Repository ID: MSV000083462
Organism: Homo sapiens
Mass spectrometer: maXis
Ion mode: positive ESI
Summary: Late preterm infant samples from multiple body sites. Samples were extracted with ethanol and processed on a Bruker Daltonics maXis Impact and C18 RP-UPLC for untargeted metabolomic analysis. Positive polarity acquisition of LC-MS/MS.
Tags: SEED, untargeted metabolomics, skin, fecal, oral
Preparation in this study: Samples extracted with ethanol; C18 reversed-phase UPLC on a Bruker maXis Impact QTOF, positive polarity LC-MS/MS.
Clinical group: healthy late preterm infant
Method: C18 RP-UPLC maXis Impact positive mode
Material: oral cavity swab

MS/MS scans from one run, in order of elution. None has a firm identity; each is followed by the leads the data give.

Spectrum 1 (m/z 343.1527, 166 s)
VERY STRONG	105.033 [C7H5O+]; 163.075 [C10H11O2+]
MEDIUM	95.047 [C6H7O+]; 164.079; 211.073 [C14H11O2+]
WEAK	106.036; 149.058; 197.013; 201.044; 217.074; 219.058; 225.075; 225.099; 251.111; 283.026; 341.155; 341.196
Which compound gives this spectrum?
Tentatively Di(propylene glycol) dibenzoate, CC(COCC(C)OC(=O)c1ccccc1)OC(=O)c1ccccc1 (C20H22O5, [M+H]+).
Structure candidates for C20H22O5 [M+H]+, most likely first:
- Di(propylene glycol) dibenzoate, CC(COCC(C)OC(=O)c1ccccc1)OC(=O)c1ccccc1 0.60
- 2-(2-benzoyloxypropoxy)propyl benzoate, CC(COC(=O)c1ccccc1)OCC(C)OC(=O)c1ccccc1 0.11
- 3-(3-benzoyloxypropoxy)propyl benzoate, O=C(OCCCOCCCOC(=O)c1ccccc1)c1ccccc1 0.10
- 2-(1-benzoyloxypropan-2-yloxy)propyl benzoate, CC(COC(=O)c1ccccc1)OC(C)COC(=O)c1ccccc1 0.09
- none of these 0.10

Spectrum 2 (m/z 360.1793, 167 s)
VERY STRONG	105.033 [C7H5O+]; 163.075 [C10H11O2+]
MEDIUM	106.036; 164.080; 165.091 [C10H13O2+]; 245.080 [C14H13O4+]
WEAK	149.059 [C9H9O2+]; 177.042; 181.047 [C9H9O4+]
What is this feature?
Tentatively Di(propylene glycol) dibenzoate, CC(COCC(C)OC(=O)c1ccccc1)OC(=O)c1ccccc1 (C20H22O5, [M+NH4]+). Likely class: Benzene and substituted derivatives.
Structure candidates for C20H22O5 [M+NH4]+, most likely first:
- Di(propylene glycol) dibenzoate, CC(COCC(C)OC(=O)c1ccccc1)OC(=O)c1ccccc1 0.62
- 2-(2-benzoyloxypropoxy)propyl benzoate, CC(COC(=O)c1ccccc1)OCC(C)OC(=O)c1ccccc1 0.14
- 2-(1-benzoyloxypropan-2-yloxy)propyl benzoate, CC(COC(=O)c1ccccc1)OC(C)COC(=O)c1ccccc1 0.06
- 3-(3-benzoyloxypropoxy)propyl benzoate, O=C(OCCCOCCCOC(=O)c1ccccc1)c1ccccc1 0.04
- none of these 0.14

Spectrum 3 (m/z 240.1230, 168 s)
VERY STRONG	126.054 [C6H8NO2+]
STRONG	240.123 [C12H18NO4+ (precursor)]
MEDIUM	95.048 [C6H7O+]; 105.034 [C7H5O+]; 111.031; 124.076 [C7H10NO+]
WEAK	81.070; 107.085; 123.079; 135.080 [C9H11O+]; 141.091; 149.097 [C10H13O+ loss of C2H5NO3]; 152.068; 163.074 [C10H11O2+ loss of C2H7NO2]; 207.136; 215.058
Identity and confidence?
Ion C12H18NO4+, likely [M+H]+ of C12H17NO4; structure open.

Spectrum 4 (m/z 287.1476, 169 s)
VERY STRONG	167.070 [C9H11O3+]
STRONG	107.048 [C7H7O+]; 163.075
MEDIUM	103.056; 135.080 [C9H11O+]; 154.065; 168.073; 180.077; 195.101 [C11H15O3+ loss of C3H8O3]
WEAK	105.035 [C7H5O+]; 105.071 [C8H9+]; 121.062; 125.062; 131.050; 133.030; 135.042; 139.036; 145.074; 147.044; 147.117; 149.060; 152.048; 164.082; 165.053; 165.093; 172.061; 173.095; 193.084; 196.075; 213.110; 214.046; 215.019; 285.156
What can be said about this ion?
Tentatively COc1cc(CCCO)cc(OC)c1OC(CO)CO (C14H22O6, [M+H]+). Likely class: Benzene and substituted derivatives.
Structure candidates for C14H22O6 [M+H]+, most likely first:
- COc1cc(CCCO)cc(OC)c1OC(CO)CO 0.64
- none of these 0.36

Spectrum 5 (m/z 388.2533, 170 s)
VERY STRONG	89.059 [C4H9O2+ (piece *CCOCCO)]; 133.085 [C6H13O3+ (piece *CCOCCOCCO)]
STRONG	177.111 [C8H17O4+ (piece *CCOCCOCCOCCO)]
MEDIUM	90.063; 105.033 [C7H5O+]; 107.069 [C4H11O3+ (piece *OCCOCCO)]; 178.115; 215.023; 327.201 [C14H31O8+ (piece *OCCOCCOCCOCCOCCOCCOCCO)]; 371.228 [C16H35O9+ loss of NH3]
WEAK	207.135; 233.071; 247.090; 253.089; 283.175 [C12H27O7+ (piece *OCCOCCOCCOCCOCCOCCO)]
What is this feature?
[M+NH4]+ of C16H34O9, probably Octaethylene glycol, OCCOCCOCCOCCOCCOCCOCCOCCO. Likely class: Organooxygen compounds.
Structure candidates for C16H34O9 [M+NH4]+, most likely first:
- Octaethylene glycol, OCCOCCOCCOCCOCCOCCOCCOCCO 0.88
- none of these 0.12

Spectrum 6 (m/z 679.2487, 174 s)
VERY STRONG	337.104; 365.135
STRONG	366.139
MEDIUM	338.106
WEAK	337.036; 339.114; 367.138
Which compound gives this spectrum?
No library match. Tentative formulas, best first: C29H43O18+ (score 0.18, explains 97%).

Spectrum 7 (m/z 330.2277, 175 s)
VERY STRONG	149.059 [C9H9O2+]
STRONG	105.033 [C7H5O+]
MEDIUM	116.106; 150.063
WEAK	123.116
What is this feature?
Tentative composition C17H32NO5+. This spectrum alone may not be enough to confirm it.

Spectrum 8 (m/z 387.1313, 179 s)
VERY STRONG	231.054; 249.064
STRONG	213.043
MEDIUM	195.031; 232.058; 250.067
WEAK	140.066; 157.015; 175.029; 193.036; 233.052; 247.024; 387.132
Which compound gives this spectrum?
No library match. Tentative formulas, best first: C18H19N4O6+ (score 0.16, explains 95%); C21H18F3N2O2+ (score 0.09, explains 98%).

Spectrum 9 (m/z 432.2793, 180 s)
VERY STRONG	89.059 [C4H9O2+ (piece *CCOCCO)]; 133.085 [C6H13O3+ (piece *CCOCCOCCO)]
STRONG	177.110 [C8H17O4+ (piece *CCOCCOCCOCCO)]; 249.065
MEDIUM	87.045 [C4H7O2+]; 107.070 [C4H11O3+ (piece *OCCOCCO)]; 134.088; 151.039 [C8H7O3+]; 178.116; 213.046; 215.022; 221.139 [C10H21O5+ (piece *CCOCCOCCOCCOCCO)]; 231.056; 233.080; 247.025; 251.089; 261.106; 265.143; 266.151; 305.089; 371.225 [C16H35O9+ (piece *OCCOCCOCCOCCOCCOCCOCCOCCO)]; 412.176; 415.252 [C18H39O10+ loss of NH3]
WEAK	105.035 [C7H5O+]; 163.041; 225.109 [C12H17O4+]; 235.085; 267.155; 417.257
Best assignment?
[M+NH4]+ of C18H38O10, probably Nonaethylene glycol, OCCOCCOCCOCCOCCOCCOCCOCCOCCO.
Structure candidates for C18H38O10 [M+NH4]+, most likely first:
- Nonaethylene glycol, OCCOCCOCCOCCOCCOCCOCCOCCOCCO 0.83
- none of these 0.17

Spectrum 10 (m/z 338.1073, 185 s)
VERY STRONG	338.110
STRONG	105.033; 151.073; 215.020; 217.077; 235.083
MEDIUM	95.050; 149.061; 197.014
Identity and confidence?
Tentative composition C18H18NaO5+. The selected precursor is its M+1 isotope peak.

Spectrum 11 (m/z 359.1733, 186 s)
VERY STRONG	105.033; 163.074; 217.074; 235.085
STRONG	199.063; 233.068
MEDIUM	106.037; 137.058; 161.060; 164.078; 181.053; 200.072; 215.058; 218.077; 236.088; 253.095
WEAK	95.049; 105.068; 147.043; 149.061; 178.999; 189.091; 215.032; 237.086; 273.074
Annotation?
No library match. Tentative formulas, best first: C18H23N4O4+ (score 0.10, explains 98%).

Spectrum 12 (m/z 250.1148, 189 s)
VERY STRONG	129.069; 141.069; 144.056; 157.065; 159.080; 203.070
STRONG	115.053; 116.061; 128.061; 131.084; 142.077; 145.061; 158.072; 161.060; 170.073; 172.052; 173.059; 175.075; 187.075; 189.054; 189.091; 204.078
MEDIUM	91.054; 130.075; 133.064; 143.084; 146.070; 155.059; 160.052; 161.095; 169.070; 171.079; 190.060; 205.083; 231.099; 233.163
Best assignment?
Tentative composition C14H17O4+. The selected precursor is its M+1 isotope peak.

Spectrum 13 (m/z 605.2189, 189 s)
VERY STRONG	605.220 [C28H38NaO13+ (precursor)]
MEDIUM	249.111; 291.120; 293.136; 337.102 [C18H18NaO5+]; 365.137
WEAK	167.072; 181.050 [C9H9O4+]; 250.115; 251.117; 261.119; 265.104; 265.142; 267.155 [C13H24NaO4+]; 289.140; 292.122; 295.154; 307.151; 309.132; 323.144; 338.115; 365.067; 366.141; 495.148; 521.689; 590.192; 602.720
What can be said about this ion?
Ion C28H38NaO13+, likely [M+Na]+ of C28H38O13; structure open. A better scan would help confirm this.

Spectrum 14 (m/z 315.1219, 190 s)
VERY STRONG	149.059 [C9H9O2+]
STRONG	105.033 [C7H5O+]
MEDIUM	150.063; 151.039 [C8H7O3+]; 211.074 [C14H11O2+]
WEAK	106.037; 199.073; 212.077; 225.089; 237.090; 279.137
Annotation?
Tentatively Diethylene glycol dibenzoate, O=C(OCCOCCOC(=O)c1ccccc1)c1ccccc1 (C18H18O5, [M+H]+). A better scan would help confirm this.
Structure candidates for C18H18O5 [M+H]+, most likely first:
- Diethylene glycol dibenzoate, O=C(OCCOCCOC(=O)c1ccccc1)c1ccccc1 0.65
- none of these 0.35

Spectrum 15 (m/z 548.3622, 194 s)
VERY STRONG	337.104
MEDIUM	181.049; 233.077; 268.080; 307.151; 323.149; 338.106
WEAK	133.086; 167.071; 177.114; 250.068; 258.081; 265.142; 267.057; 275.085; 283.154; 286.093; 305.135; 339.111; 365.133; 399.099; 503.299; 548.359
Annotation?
Composition C24H54NO12+; not identified further. A better scan would help confirm this. Much of the strong signal is not assigned to this ion.

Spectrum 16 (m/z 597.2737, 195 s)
VERY STRONG	217.122 [C14H17O2+]; 235.132 [C14H19O3+]; 253.143 [C14H21O4+]
STRONG	193.122 [C12H17O2+]; 211.133 [C12H19O3+]; 236.135; 283.152 [C15H23O5+]; 337.105
MEDIUM	85.028 [C4H5O2+]; 121.064 [C8H9O+]; 139.075 [C8H11O2+]; 143.070 [C7H11O3+]; 147.117 [C11H15+]; 157.087 [C8H13O3+]; 165.128 [C11H17O+]; 175.111 [C12H15O+]; 189.127 [C13H17O+]; 199.111 [C14H15O+]; 207.137 [C13H19O2+]; 212.135; 218.126; 229.144 [C12H21O4+]; 249.111 [C14H17O4+]; 254.147; 271.154 [C14H23O5+]; 281.135 [C15H21O5+]; 289.164 [C14H25O6+]; 338.105
WEAK	97.064 [C6H9O+]; 109.065 [C7H9O+]; 123.042; 129.052; 135.080 [C9H11O+]; 169.123 [C10H17O2+]; 194.125; 275.127 [C16H19O4+]
Annotation?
Ion C26H45O15+, likely [M+H]+ of C26H44O15; structure open. A better scan would help confirm this.
